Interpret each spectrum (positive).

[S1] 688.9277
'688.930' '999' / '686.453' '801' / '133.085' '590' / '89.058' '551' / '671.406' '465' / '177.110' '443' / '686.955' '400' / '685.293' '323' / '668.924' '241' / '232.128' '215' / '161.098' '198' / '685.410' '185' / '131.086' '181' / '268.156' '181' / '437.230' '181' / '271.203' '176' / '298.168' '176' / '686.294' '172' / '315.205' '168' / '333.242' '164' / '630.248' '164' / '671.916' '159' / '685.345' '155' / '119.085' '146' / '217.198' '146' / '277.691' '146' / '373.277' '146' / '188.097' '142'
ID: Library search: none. Formula: undetermined. Fragments with one fitting formula: 131.086 C10H11+, 119.085 C9H11+, 89.058 C4H9O2+. tR 5.0 min.

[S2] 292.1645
'176.106' '999' [C11H14NO+] / '233.126' '765' [C13H17N2O2+ loss of C2H5NO] / '188.106' '639' [C12H14NO+] / '292.164' '636' [C15H22N3O3+ precursor] / '245.126' '544' [C14H17N2O2+ loss of CH5NO] / '162.090' '283' [C10H12NO+] / '234.129' '211' / '161.082' '199' [C10H11NO+•] / '219.113' '180' [C12H15N2O2+ loss of C3H7NO] / '173.085' '135' / '189.108' '104' / '174.088' '80' / '220.115' '79' / '244.102' '71' / '177.111' '60' / '235.149' '60' / '160.075' '58' [C10H10NO+] / '246.124' '55' / '202.103' '53' / '146.057' '51' / '131.048' '47' [C9H7O+] / '129.064' '39' / '273.095' '39' / '117.066' '36' / '147.072' '33' / '250.155' '33' / '218.044' '32' / '236.146' '30'
ID: [M+H]+ of C15H21N3O3; best candidate, uncertain: Eseridine, CNC(=O)Oc1ccc2c(c1)C1(C)CCN(C)OC1N2C. Likely class: Indoles and derivatives. (p = 0.58). tR 2.6 min.
Possible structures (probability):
  Eseridine, CNC(=O)Oc1ccc2c(c1)C1(C)CCN(C)OC1N2C as [M+H]+ (58%)
  CNC(=O)Oc1ccc2c(c1)C1(C)CC[N+](C)(O)C1N2C as [M]+ (14%)
  CNC(=O)Oc1ccc2c(c1)N(C)C1(C)ON(C)CCC21 as [M+H]+ (9%)
  something else (19%)

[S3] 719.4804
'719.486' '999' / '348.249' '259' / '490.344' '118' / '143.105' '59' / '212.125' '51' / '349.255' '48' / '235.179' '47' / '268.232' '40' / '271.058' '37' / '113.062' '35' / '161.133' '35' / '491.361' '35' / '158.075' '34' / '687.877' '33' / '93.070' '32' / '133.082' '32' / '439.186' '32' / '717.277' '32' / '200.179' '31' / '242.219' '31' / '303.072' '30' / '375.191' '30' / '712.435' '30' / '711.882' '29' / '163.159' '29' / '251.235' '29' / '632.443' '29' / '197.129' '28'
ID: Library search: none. Formula: undetermined. Fragments with one fitting formula: 161.133 C12H17+, 93.070 C7H9+. tR 4.3 min.

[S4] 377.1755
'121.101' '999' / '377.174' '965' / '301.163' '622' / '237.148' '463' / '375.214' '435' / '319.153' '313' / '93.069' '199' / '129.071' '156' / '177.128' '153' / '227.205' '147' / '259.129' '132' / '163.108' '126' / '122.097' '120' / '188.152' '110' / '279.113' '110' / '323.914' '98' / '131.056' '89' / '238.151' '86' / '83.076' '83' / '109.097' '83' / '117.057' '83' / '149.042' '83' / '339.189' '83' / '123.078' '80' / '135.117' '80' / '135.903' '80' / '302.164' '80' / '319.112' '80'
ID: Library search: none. Formula: undetermined. Fragments with one fitting formula: 135.117 C10H15+, 121.101 C9H13+, 93.069 C7H9+. tR 4.6 min.

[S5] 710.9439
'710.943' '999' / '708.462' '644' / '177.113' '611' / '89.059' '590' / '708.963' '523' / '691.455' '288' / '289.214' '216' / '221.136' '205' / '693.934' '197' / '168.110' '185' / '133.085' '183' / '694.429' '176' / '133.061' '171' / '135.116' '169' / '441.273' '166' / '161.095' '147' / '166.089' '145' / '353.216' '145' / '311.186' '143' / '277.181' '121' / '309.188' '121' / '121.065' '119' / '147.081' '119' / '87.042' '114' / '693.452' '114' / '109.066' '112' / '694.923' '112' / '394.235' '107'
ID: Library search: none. Formula: undetermined. Fragments with one fitting formula: 135.116 C10H15+, 121.065 C8H9O+, 89.059 C4H9O2+, 87.042 C4H7O2+. tR 5.0 min.

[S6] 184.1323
'184.133' '999' [C10H18NO2+ precursor] / '166.123' '846' [C10H16NO+ loss of H2O] / '138.127' '100' [C9H16N+ loss of CH2O2] / '167.125' '89' / '124.075' '65' [C7H10NO+ loss of C3H8O] / '160.969' '64' / '122.097' '62' / '139.127' '57' / '141.957' '56' / '148.112' '56' [C10H14N+ loss of 2 H2O] / '159.968' '52' / '166.085' '52' / '97.968' '51' / '91.056' '39' / '95.046' '38' / '171.925' '37' / '98.057' '31' / '140.073' '30' / '143.959' '30' / '154.955' '29' / '131.975' '28' / '160.054' '26' / '115.976' '20' / '118.882' '20' / '123.066' '20' / '117.975' '17'
ID: C10H18NO2+; most likely C10H17NO2 as [M+H]+. No structure assigned. (p = 0.84). tR 2.5 min.

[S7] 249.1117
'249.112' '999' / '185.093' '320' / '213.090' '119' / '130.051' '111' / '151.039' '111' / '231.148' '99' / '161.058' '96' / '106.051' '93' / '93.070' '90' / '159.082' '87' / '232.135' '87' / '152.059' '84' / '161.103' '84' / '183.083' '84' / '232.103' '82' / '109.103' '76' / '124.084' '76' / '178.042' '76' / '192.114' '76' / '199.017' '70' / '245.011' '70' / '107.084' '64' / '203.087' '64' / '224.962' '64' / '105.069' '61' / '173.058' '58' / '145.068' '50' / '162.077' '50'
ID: Tentative composition C14H17O4+. tR 4.1 min.

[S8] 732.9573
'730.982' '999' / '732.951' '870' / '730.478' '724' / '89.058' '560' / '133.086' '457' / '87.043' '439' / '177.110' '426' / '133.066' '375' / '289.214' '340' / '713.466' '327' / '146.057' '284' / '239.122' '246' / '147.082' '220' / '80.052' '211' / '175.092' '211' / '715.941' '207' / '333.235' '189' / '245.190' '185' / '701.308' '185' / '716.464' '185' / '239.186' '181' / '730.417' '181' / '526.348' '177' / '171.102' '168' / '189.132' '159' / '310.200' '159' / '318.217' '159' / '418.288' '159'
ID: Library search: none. Formula: undetermined. Fragments with one fitting formula: 133.086 C6H13O3+, 89.058 C4H9O2+, 87.043 C4H7O2+. tR 5.0 min.

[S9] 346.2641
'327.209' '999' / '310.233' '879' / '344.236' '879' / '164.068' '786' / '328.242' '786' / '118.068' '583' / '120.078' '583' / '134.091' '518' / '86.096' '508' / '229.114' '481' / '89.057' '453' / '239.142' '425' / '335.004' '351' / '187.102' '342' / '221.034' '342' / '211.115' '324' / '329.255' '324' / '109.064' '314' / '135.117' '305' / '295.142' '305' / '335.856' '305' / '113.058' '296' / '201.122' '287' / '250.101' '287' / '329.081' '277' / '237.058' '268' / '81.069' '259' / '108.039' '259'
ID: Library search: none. Formula: undetermined. Fragments with one fitting formula: 135.117 C10H15+, 86.096 C5H12N+, 81.069 C6H9+. tR 2.4 min.

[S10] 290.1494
'174.090' '999' [C11H12NO+] / '290.150' '297' [C15H20N3O3+ precursor] / '233.125' '211' / '231.112' '198' [C13H15N2O2+ loss of C2H5NO] / '175.095' '163' / '159.068' '85' / '232.115' '59' / '192.126' '46' / '216.112' '30' / '255.146' '29' / '135.080' '27' / '163.116' '27' / '176.044' '27' / '207.058' '27' / '229.126' '25' / '271.087' '25' / '135.967' '24' / '168.100' '24' / '246.900' '23' / '288.179' '23' / '215.127' '22' / '271.001' '22' / '276.900' '22' / '150.100' '20' / '173.878' '20' / '273.111' '20'
ID: Tentative composition C15H20N3O3+. (p = 0.63). tR 3.0 min.
Possible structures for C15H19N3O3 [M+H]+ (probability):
  Antibiotic TAN 1169B, CNC(=O)Oc1ccc2c(c1)C1(C)CCN(C(C)=O)C1N2 (12%)
  something else (88%)

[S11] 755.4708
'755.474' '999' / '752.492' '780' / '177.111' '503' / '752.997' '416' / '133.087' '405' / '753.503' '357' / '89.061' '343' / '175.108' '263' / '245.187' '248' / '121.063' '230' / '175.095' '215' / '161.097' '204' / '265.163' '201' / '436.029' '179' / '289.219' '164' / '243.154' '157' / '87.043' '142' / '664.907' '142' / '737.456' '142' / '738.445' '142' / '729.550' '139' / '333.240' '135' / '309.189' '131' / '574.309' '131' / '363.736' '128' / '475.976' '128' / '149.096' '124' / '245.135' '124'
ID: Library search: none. Formula: undetermined. Precursor loses NH3 to 738.445, H2O to 737.456. Fragments with one fitting formula: 87.043 C4H7O2+. tR 5.0 min.

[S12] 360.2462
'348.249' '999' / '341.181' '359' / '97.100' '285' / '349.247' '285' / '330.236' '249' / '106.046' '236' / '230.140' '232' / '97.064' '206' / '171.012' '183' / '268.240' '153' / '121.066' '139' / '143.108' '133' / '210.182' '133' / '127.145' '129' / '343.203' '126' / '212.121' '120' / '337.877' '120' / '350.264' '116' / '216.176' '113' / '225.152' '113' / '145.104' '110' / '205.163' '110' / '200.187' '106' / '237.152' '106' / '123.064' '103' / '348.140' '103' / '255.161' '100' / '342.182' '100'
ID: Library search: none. Formula: undetermined. Precursor loses CH2O to 330.236. Fragments with one fitting formula: 97.100 C7H13+. tR 4.4 min.

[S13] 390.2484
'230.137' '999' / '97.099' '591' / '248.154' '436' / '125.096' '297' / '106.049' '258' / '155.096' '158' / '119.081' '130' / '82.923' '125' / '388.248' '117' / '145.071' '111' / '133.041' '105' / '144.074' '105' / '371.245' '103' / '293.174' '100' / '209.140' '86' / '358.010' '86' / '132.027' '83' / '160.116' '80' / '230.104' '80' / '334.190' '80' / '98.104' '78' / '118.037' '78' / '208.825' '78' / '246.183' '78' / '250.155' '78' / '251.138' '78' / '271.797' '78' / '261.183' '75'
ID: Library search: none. Formula: undetermined. Fragments with one fitting formula: 125.096 C8H13O+, 106.049 C3H8NO3+. tR 4.1 min.

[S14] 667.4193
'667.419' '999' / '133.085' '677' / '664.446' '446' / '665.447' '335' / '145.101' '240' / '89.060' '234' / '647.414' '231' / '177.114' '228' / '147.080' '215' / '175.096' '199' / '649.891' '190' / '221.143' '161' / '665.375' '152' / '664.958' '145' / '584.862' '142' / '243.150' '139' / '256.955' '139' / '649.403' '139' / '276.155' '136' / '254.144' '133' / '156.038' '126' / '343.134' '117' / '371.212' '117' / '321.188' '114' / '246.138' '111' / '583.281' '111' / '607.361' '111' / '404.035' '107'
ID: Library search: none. Formula: undetermined. Precursor loses HF to 647.414. Fragments with one fitting formula: 145.101 C11H13+, 89.060 C4H9O2+. tR 5.0 min.

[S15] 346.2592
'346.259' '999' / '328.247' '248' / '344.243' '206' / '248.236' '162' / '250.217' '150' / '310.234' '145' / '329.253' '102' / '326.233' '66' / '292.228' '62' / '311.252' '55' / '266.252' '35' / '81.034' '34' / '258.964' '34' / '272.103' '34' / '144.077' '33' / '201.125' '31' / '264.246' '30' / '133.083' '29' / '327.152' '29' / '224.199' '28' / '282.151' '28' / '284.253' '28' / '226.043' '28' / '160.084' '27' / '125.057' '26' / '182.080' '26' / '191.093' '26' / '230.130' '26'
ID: Tentative composition C18H36NO5+. tR 2.4 min.

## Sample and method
Organism or sample type: Homo sapiens
Acquired on: maXis
Study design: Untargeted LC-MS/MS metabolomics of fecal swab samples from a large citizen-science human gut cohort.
Material: feces
Extract: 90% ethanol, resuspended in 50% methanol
Clinical group: unhealthy (not otherwise specified)
Project: AmericanGut3K dataset
Repository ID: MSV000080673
